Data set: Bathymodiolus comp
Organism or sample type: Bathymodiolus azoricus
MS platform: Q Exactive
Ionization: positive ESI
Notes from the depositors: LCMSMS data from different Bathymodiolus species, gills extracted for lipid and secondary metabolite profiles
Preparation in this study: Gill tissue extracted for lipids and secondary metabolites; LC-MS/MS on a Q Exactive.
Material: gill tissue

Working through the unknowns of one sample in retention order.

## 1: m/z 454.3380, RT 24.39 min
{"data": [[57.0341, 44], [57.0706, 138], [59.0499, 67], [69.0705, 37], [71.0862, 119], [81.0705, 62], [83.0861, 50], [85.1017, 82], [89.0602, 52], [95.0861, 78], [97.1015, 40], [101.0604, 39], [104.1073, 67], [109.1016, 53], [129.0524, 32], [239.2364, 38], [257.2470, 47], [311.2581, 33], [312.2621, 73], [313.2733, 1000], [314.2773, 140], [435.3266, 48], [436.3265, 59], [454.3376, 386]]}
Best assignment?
Candidate ion formulas, none certain: C22H48NO8+ (78% of fragment height). Under C22H48NO8+: main product ions: 436.3265 C22H46NO7+, 313.2733 C19H37O3+, 109.1016 C8H13+, 104.1073 C5H14NO+, 95.0861 C7H11+, 89.0602 C4H9O2+, 85.1017 C6H13+, 83.0861 C6H11+, 81.0705 C6H9+, 71.0862 C5H11+, 59.0499 C3H7O+, 57.0706 C4H9+, 57.0341 C3H5O+. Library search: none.

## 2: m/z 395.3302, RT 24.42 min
{"data": [[57.0706, 90, "C4H9+"], [59.0499, 202, "C3H7O+"], [69.0705, 415, "C5H9+"], [81.0703, 88, "C6H9+"], [83.0860, 90, "C6H11+"], [87.0446, 82], [89.0602, 220], [95.0860, 192, "C7H11+"], [107.0859, 89, "C8H11+"], [109.1015, 191, "C8H13+"], [111.1171, 322, "C8H15+"], [121.1013, 133, "C9H13+"], [123.1170, 87, "C9H15+"], [133.0859, 116], [135.1168, 79, "C10H15+"], [147.1168, 82, "C11H15+"], [149.1325, 106, "C11H17+"], [161.1328, 90, "C12H17+"], [163.1478, 84, "C12H19+"], [195.1232, 77], [201.1644, 83, "C15H21+"], [255.2105, 94, "C19H27+"], [261.0821, 74], [269.2266, 105, "C20H29+"], [321.1414, 77], [340.7964, 78], [377.3200, 422, "C28H41+ loss of H2O"], [395.3300, 1000, "C28H43O+ precursor"]]}
Best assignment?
Tentative composition C28H43O+. Confidence 0.90.

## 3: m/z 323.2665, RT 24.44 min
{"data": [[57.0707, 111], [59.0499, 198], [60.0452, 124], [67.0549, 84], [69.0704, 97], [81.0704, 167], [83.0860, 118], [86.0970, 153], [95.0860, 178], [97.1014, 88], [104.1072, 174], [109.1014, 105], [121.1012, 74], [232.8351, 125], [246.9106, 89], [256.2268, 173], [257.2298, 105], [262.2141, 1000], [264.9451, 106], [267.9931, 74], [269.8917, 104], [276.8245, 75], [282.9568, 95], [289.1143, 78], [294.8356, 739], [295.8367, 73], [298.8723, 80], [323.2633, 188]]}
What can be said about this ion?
Small ions: 121.1012 C9H13+, 109.1014 C8H13+, 104.1072 C5H14NO+, 97.1014 C7H13+, 95.0860 C7H11+, 86.0970 C5H12N+, 83.0860 C6H11+, 81.0704 C6H9+, 69.0704 C5H9+, 67.0549 C5H7+, 60.0452 C2H6NO+, 59.0499 C3H7O+. No formula scored well. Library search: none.

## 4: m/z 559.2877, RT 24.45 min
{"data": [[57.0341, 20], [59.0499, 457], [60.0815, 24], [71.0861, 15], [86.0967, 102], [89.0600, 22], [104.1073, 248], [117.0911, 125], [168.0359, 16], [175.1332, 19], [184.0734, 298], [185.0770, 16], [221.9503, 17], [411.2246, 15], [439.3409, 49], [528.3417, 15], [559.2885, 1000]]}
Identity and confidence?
Small ions: 117.0911 C6H13O2+, 104.1073 C5H14NO+, 86.0967 C5H12N+, 60.0815 C3H10N+, 59.0499 C3H7O+. No formula scored well. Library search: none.

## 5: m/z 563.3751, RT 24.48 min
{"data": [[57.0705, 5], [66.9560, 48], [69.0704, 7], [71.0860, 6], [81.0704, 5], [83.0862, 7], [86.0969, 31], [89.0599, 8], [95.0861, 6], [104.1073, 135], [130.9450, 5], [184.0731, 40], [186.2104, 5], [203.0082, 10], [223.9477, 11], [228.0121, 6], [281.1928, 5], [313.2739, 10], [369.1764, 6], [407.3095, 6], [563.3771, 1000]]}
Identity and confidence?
Small ions: 104.1073 C5H14NO+, 89.0599 C4H9O2+, 86.0969 C5H12N+, 83.0862 C6H11+, 69.0704 C5H9+. No formula scored well. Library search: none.

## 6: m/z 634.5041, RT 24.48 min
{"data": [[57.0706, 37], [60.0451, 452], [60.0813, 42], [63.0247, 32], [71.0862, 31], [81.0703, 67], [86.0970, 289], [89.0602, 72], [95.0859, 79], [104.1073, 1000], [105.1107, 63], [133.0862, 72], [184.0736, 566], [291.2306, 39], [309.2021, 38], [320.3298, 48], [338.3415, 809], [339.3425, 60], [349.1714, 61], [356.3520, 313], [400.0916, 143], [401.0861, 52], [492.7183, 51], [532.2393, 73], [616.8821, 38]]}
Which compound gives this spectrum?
Small ions: 133.0862 C6H13O3+, 104.1073 C5H14NO+, 95.0859 C7H11+, 89.0602 C4H9O2+, 86.0970 C5H12N+, 81.0703 C6H9+, 60.0451 C2H6NO+. No formula scored well. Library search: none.

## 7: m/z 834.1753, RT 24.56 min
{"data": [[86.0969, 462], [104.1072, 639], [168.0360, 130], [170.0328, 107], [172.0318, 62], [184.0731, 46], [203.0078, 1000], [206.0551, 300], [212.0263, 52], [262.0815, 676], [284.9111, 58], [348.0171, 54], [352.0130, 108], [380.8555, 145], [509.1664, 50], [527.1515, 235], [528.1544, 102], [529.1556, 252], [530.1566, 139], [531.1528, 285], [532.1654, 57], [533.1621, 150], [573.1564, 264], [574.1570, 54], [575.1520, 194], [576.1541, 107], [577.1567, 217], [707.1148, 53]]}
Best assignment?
Small ions: 104.1072 C5H14NO+, 86.0969 C5H12N+. No formula scored well. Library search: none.

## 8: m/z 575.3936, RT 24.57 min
{"data": [[69.0706, 120, "C5H9+"], [81.0704, 105, "C6H9+"], [85.0289, 386, "C4H5O2+"], [95.0859, 195, "C7H11+"], [104.1072, 288], [109.1014, 245, "C8H13+"], [119.0858, 224, "C9H11+"], [121.1013, 203, "C9H13+"], [123.1170, 216, "C9H15+"], [127.0392, 184, "C6H7O3+"], [133.1012, 125, "C10H13+"], [135.0805, 209, "C9H11O+"], [135.1167, 169, "C10H15+"], [145.0497, 101, "C6H9O4+"], [147.0807, 111, "C10H11O+"], [149.1324, 111, "C11H17+"], [161.0960, 614, "C11H13O+"], [173.1328, 109, "C13H17+"], [203.1798, 111, "C15H23+"], [273.2211, 1000, "C19H29O+"], [299.2371, 139, "C21H31O+"], [377.3206, 229, "C28H41+"], [386.2390, 100], [395.3296, 495], [404.2506, 191], [406.2473, 133], [407.2494, 105], [408.2446, 153]]}
Which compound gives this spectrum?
Tentative composition C34H55O7+. This scan alone may not settle the call. Confidence 0.82.

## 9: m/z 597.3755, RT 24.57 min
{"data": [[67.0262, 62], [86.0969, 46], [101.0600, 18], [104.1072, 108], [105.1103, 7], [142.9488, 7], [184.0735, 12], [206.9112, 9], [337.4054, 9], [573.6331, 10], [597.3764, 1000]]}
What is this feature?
Small ions: 104.1072 C5H14NO+, 101.0600 C5H9O2+, 86.0969 C5H12N+. No formula scored well. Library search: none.

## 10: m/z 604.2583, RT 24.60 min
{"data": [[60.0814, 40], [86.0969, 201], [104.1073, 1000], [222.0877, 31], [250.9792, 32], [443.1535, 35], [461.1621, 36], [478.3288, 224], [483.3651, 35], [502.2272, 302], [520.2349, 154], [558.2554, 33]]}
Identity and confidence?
Small ions: 104.1073 C5H14NO+, 86.0969 C5H12N+. No formula scored well. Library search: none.

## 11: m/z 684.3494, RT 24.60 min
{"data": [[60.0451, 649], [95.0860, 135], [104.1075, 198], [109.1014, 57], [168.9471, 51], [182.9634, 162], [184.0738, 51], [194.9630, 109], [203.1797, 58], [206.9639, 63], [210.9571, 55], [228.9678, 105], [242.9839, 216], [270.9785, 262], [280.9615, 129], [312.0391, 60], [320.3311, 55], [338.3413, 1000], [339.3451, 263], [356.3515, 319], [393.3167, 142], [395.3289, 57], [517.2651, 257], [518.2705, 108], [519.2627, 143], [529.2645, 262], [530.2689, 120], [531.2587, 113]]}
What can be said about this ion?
Small ions: 109.1014 C8H13+, 104.1075 C5H14NO+, 95.0860 C7H11+, 60.0451 C2H6NO+. No formula scored well. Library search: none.

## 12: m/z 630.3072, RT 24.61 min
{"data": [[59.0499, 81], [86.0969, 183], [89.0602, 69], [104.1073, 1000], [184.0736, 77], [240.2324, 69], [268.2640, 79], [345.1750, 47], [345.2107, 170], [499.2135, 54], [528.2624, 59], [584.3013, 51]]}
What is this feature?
Small ions: 104.1073 C5H14NO+, 89.0602 C4H9O2+, 86.0969 C5H12N+, 59.0499 C3H7O+. No formula scored well. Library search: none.

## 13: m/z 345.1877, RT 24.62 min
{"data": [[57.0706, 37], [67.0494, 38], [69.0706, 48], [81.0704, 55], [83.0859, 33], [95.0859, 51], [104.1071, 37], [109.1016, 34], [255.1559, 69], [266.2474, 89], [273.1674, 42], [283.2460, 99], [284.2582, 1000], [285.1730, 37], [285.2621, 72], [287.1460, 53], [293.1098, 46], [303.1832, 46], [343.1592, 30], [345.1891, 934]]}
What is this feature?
Small ions: 95.0859 C7H11+, 81.0704 C6H9+. No formula scored well. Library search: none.

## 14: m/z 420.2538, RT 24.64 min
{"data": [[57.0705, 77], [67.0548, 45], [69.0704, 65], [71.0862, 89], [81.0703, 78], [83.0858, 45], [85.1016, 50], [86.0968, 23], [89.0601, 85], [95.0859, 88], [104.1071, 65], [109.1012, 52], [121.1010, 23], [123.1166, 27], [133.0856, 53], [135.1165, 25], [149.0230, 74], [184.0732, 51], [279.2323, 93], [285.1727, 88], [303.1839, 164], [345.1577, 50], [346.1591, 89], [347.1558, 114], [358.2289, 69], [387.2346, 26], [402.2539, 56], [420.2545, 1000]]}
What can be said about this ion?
Small ions: 135.1165 C10H15+, 123.1166 C9H15+, 121.1010 C9H13+, 109.1012 C8H13+, 104.1071 C5H14NO+, 95.0859 C7H11+, 89.0601 C4H9O2+, 86.0968 C5H12N+, 85.1016 C6H13+, 83.0858 C6H11+, 81.0703 C6H9+, 71.0862 C5H11+, 69.0704 C5H9+, 67.0548 C5H7+, 57.0705 C4H9+. No formula scored well. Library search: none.

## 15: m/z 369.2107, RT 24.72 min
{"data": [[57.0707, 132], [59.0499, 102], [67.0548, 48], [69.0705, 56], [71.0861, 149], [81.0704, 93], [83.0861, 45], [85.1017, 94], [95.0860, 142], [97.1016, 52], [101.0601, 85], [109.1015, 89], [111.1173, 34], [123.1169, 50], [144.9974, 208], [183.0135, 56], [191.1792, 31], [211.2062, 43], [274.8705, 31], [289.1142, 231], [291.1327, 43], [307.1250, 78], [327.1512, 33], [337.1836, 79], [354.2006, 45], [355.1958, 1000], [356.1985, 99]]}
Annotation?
Small ions: 109.1015 C8H13+, 101.0601 C5H9O2+, 97.1016 C7H13+, 95.0860 C7H11+, 85.1017 C6H13+, 81.0704 C6H9+, 71.0861 C5H11+, 69.0705 C5H9+, 59.0499 C3H7O+, 57.0707 C4H9+. Candidate ion formulas, none certain: C16H33O9+ (70% of fragment height). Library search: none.

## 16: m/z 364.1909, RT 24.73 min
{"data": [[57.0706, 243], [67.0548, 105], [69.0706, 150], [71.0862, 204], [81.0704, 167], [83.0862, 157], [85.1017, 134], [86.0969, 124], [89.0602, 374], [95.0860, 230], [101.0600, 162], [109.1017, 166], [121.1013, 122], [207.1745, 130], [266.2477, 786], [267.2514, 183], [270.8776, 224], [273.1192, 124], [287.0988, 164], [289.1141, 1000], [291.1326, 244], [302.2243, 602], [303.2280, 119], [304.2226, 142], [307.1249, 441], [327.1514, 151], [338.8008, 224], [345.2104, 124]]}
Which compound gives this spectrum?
Small ions: 121.1013 C9H13+, 109.1017 C8H13+, 101.0600 C5H9O2+, 95.0860 C7H11+, 89.0602 C4H9O2+, 86.0969 C5H12N+, 85.1017 C6H13+, 83.0862 C6H11+, 81.0704 C6H9+, 71.0862 C5H11+, 69.0706 C5H9+, 67.0548 C5H7+, 57.0706 C4H9+. No formula scored well. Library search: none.

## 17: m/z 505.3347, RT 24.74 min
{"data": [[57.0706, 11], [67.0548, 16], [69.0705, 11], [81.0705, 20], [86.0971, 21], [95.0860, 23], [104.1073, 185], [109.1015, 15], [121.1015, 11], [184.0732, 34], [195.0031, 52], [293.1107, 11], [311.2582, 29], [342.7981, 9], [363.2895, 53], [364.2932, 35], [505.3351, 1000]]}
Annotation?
Small ions: 121.1015 C9H13+, 109.1015 C8H13+, 104.1073 C5H14NO+, 95.0860 C7H11+, 86.0971 C5H12N+, 81.0705 C6H9+, 69.0705 C5H9+, 67.0548 C5H7+, 57.0706 C4H9+. No formula scored well. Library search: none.

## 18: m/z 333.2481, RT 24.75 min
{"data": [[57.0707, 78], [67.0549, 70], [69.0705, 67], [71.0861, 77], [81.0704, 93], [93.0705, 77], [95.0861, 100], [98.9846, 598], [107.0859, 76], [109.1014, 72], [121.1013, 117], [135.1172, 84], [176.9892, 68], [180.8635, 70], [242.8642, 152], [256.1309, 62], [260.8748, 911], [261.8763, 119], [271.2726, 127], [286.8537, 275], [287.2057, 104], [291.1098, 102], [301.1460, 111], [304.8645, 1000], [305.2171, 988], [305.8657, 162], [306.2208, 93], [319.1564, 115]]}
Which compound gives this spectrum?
Precursor loses C2H4 to 305.2171. Small ions: 121.1013 C9H13+, 109.1014 C8H13+, 107.0859 C8H11+, 95.0861 C7H11+, 93.0705 C7H9+, 81.0704 C6H9+, 71.0861 C5H11+, 69.0705 C5H9+, 67.0549 C5H7+. No formula scored well. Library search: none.

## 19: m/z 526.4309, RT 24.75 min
{"data": [[57.0705, 106, "C4H9+"], [59.0499, 69, "C3H7O+"], [71.0861, 40, "C5H11+"], [81.0703, 34], [85.1017, 78, "C6H13+"], [87.0445, 34], [89.0602, 1000], [95.0860, 38], [101.0601, 175, "C5H9O2+"], [104.1075, 122], [120.9664, 93], [133.0859, 610], [164.0083, 77], [177.1122, 109], [285.1748, 36], [303.1845, 124], [327.2020, 40], [363.2883, 109], [385.2702, 63], [386.2382, 36], [404.2484, 57], [483.2474, 66]]}
Identity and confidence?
[M+NH4]+ of C27H56O8; a weak lead is CCCCCCCCCCCCCOCCOCCOCCOCCOCCOCCOCCO or something close to it. Class: Organooxygen compounds. Confidence 0.64.
Possible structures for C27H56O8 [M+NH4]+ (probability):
CCCCCCCCCCCCCOCCOCCOCCOCCOCCOCCOCCO 0.64
CC(C)CCCCCCCCCCOCCOCCOCCOCCOCCOCCOCCO 0.04
something else 0.32
